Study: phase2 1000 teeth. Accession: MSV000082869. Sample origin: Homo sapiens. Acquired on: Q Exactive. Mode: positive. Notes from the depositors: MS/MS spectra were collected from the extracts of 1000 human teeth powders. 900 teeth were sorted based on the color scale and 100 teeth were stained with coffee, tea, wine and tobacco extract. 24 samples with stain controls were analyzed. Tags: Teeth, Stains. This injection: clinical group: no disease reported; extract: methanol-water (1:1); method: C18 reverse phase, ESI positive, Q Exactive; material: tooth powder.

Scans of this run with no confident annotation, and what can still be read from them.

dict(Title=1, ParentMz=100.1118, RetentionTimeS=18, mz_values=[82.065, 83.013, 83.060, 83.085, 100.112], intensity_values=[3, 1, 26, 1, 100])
Ion formula probably C6H14N+.

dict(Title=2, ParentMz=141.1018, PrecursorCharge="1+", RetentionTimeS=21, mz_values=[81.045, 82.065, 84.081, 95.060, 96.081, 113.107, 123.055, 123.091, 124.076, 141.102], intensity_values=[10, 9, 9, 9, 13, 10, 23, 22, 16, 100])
Composition C7H13N2O+; not identified further.
Peaks: 141.102 precursor; 124.076 C7H10NO+ (NH3 lost); 123.091 C7H11N2+ (H2O lost); 113.107 C6H13N2+ (CO lost); 96.081 C6H10N+ (CH3NO lost); 95.060 C5H7N2+ (C2H6O lost); 84.081 C5H10N+ (C2H3NO lost); 82.065 C5H8N+ (C2H5NO lost); 81.045 C4H5N2+ (C3H8O lost)

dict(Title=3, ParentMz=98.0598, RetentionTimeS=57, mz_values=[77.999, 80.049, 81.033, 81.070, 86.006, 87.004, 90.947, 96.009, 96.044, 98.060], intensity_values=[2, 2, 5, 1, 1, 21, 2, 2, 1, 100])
Ion C5H8NO+, likely [M+H]+ of C5H7NO; structure open.

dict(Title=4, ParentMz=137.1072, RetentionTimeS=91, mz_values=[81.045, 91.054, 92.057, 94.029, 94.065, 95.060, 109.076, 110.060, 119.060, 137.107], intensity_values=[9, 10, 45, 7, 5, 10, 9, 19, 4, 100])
Ion C8H13N2+, likely [M+H]+ of C8H12N2; structure open.

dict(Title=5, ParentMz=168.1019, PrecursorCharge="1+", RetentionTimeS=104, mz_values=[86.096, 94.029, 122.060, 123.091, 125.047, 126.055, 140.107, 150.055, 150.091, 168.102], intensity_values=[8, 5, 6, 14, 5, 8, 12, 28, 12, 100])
Ion formula probably C9H14NO2+.
Peaks: 168.102 precursor; 150.091 C9H12NO+ (H2O lost); 140.107 C8H14NO+ (CO lost); 126.055 C6H8NO2+ (C3H6 lost); 125.047 C6H7NO2+•; 122.060 C7H8NO+ (C2H6O lost); 94.029 C5H4NO+ (C4H10O lost); 86.096 C5H12N+ (C4H2O2 lost)

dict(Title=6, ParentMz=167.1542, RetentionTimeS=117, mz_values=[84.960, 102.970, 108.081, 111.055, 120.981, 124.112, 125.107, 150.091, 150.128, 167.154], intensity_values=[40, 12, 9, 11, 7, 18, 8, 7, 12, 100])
Ion formula probably C10H19N2+.

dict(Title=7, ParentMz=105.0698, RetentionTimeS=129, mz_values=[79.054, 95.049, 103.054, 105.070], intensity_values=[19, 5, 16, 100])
Composition C8H9+; not identified further.

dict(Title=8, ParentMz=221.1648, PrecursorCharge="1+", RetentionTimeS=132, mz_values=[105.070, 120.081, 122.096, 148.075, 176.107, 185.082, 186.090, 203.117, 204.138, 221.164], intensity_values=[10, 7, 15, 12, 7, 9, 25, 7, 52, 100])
Ion C13H21N2O+, likely [M+H]+ of C13H20N2O; structure open.
Peaks: 221.164 precursor; 204.138 C13H18NO+ (NH3 lost); 176.107 C11H14NO+ (C2H7N lost); 148.075 C9H10NO+ (C4H11N lost); 122.096 C8H12N+ (C5H9NO lost); 120.081 C8H10N+ (C5H11NO lost); 105.070 C8H9+ (C5H12N2O lost)

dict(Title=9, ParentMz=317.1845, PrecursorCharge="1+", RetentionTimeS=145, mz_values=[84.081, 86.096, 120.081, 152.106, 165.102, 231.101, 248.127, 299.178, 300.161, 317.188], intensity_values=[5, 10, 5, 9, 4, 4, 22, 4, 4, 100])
Low-mass fragments fit 165.102 C9H13N2O+, 120.081 C8H10N+, 86.096 C5H12N+, 84.081 C5H10N+. Commonly read as 120.081 (phenylalanine immonium), 86.096 (leucine or isoleucine immonium), 84.081 (lysine or pipecolate immonium), though other structures fit.

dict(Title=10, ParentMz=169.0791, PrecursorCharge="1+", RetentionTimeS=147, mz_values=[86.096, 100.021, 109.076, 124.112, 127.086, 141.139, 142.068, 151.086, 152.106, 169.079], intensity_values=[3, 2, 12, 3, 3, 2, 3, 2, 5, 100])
Ion formula probably C8H13N2S+.

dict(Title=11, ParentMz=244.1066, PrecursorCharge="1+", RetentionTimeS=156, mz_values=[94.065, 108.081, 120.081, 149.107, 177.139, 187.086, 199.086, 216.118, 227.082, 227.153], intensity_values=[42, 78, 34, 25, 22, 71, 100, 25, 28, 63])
Tentative formulas, best first: C13H14N3O2+, score 0.65. The first would be C13H13N3O2 as [M+H]+. If C13H14N3O2+: fragments: 227.082 C13H11N2O2+, 199.086 C12H11N2O+, 187.086 C11H11N2O+, 120.081 C8H10N+, 108.081 C7H10N+, 94.065 C6H8N+. Precursor loses CH3NO to 199.086.

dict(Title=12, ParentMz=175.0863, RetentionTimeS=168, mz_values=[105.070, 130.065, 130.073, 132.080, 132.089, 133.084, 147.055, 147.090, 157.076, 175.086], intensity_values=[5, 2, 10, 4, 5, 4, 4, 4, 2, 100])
Precursor loses CO to 147.090, C2H4 to 147.055, HNCO to 132.080, CH3NO to 130.065. Low-mass fragments fit 157.076 C10H9N2+, 132.080 C9H10N+, 130.065 C9H8N+, 105.070 C8H9+. Commonly read as 130.065 (indole methylene), though other structures fit.

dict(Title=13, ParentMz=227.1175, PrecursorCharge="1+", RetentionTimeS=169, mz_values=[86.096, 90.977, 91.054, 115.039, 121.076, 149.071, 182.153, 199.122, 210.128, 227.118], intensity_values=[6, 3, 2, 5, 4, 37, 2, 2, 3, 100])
Ion formula probably C14H15N2O+.
Peaks: 227.118 precursor; 199.122 C13H15N2+ (CO lost); 149.071 C8H9N2O+ (C6H6 lost); 121.076 C7H9N2+ (C7H6O lost); 91.054 C7H7+ (C7H8N2O lost)

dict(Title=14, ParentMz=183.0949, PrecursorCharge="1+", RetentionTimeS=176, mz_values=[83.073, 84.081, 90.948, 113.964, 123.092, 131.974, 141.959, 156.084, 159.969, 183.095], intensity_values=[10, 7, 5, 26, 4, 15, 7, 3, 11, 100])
Precursor loses HCN to 156.084. Low-mass fragments fit 123.092 C7H11N2+, 84.081 C5H10N+. Commonly read as 84.081 (lysine or pipecolate immonium), though other structures fit.

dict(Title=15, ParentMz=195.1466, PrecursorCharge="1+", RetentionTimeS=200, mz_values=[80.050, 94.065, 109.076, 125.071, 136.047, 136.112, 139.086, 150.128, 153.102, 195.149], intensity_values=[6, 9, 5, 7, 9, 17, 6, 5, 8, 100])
Unknown.

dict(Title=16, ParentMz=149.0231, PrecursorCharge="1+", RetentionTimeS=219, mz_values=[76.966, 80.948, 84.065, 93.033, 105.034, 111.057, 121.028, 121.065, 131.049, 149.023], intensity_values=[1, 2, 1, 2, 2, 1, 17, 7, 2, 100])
Composition C8H5O3+; not identified further. This scan alone may not settle the call.
Peaks: 149.023 precursor; 121.028 C7H5O2+ (CO lost); 105.034 C7H5O+ (CO2 lost); 93.033 C6H5O+ (C2O2 lost)

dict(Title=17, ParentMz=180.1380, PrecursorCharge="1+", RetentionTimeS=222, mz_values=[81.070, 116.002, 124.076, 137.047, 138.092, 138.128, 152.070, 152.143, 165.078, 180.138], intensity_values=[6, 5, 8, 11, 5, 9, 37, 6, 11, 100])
Composition C11H18NO+; not identified further.

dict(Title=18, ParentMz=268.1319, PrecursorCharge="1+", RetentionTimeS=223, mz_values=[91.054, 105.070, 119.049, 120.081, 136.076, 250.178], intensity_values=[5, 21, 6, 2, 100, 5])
Tentative formulas, best first: C17H18NO2+, score 0.67; C9H22N3O4S+, score 0.08. The first would be C17H17NO2 as [M+H]+. If C17H18NO2+: fragments: 136.076 C8H10NO+, 119.049 C8H7O+, 105.070 C8H9+, 91.054 C7H7+.

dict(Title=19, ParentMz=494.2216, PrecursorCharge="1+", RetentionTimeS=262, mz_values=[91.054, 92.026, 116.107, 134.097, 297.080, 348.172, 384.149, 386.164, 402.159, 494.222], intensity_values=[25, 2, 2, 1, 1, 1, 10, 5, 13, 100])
Tentative formulas, best first: C25H38NO5P2+, score 0.11. Low-mass fragments fit 116.107 C6H14NO+, 91.054 C7H7+. Commonly read as 91.054 (benzyl or tropylium), though other structures fit.

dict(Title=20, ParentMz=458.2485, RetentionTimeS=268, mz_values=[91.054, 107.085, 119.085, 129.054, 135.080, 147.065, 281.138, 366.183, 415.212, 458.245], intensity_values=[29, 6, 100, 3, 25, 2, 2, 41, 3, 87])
Low-mass fragments fit 135.080 C9H11O+, 119.085 C9H11+, 107.085 C8H11+, 91.054 C7H7+. Commonly read as 91.054 (benzyl or tropylium), though other structures fit.

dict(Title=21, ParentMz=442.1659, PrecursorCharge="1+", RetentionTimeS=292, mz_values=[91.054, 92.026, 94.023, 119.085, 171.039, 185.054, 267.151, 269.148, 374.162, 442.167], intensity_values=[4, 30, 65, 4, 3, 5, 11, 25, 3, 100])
Low-mass fragments fit 119.085 C9H11+, 91.054 C7H7+.

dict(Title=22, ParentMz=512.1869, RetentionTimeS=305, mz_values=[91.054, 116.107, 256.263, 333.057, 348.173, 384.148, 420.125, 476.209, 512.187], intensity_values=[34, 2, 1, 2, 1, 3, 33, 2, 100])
Tentative formulas, best first: C23H34N3O6S2+, score 0.12. Low-mass fragments fit 116.107 C6H14NO+, 91.054 C7H7+. Commonly read as 91.054 (benzyl or tropylium), though other structures fit.

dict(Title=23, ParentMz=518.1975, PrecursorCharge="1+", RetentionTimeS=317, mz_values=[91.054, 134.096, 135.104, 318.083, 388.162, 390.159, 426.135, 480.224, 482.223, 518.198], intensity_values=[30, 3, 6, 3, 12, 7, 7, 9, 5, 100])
Low-mass fragments fit 134.096 C9H12N+, 91.054 C7H7+. Commonly read as 91.054 (benzyl or tropylium), though other structures fit.

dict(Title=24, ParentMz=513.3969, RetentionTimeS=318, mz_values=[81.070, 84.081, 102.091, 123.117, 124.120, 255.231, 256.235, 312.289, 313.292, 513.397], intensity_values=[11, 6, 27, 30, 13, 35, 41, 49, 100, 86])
Ion formula probably C29H54NO6+. The selected precursor is its M+1 isotope peak.

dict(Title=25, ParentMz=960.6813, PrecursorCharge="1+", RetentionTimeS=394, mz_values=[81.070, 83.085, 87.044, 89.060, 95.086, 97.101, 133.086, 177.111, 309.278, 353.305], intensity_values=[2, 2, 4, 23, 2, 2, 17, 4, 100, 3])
Low-mass fragments fit 133.086 C6H13O3+, 89.060 C4H9O2+. Commonly read as 133.086 (polyethylene glycol unit), 89.060 (polyethylene glycol unit), though other structures fit.

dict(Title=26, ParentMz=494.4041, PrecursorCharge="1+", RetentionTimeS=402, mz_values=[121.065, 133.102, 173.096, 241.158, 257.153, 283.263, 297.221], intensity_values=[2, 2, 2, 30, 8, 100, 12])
Composition C26H56NO7+; not identified further. This scan alone may not settle the call. Much of the strong signal is not assigned to this ion.

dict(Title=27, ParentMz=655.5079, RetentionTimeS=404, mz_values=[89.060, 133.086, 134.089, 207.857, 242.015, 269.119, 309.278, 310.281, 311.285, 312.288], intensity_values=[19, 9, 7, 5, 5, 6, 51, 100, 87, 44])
Low-mass fragments fit 133.086 C6H13O3+, 89.060 C4H9O2+. Commonly read as 89.060 (polyethylene glycol unit), though other structures fit.

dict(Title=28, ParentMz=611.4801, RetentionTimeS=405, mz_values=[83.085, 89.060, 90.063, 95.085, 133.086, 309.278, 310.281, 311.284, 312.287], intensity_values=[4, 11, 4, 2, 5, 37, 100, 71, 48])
Low-mass fragments fit 133.086 C6H13O3+, 89.060 C4H9O2+.

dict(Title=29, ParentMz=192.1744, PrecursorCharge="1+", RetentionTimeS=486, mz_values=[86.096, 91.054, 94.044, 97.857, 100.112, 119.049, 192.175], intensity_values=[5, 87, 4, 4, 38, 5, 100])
Tentatively Benzyl-triethylammonium, CC[N+](CC)(CC)Cc1ccccc1 or a related isomer (C13H22N, [M]+). Class: Benzene and substituted derivatives.
Peaks: 192.175 precursor; 100.112 C6H14N+ (C7H8 lost); 91.054 C7H7+ (C6H15N lost); 86.096 C5H12N+ (C8H10 lost)
Chance of each structure for C13H22N [M]+: 37% Benzyl-triethylammonium, CC[N+](CC)(CC)Cc1ccccc1; 63% not listed
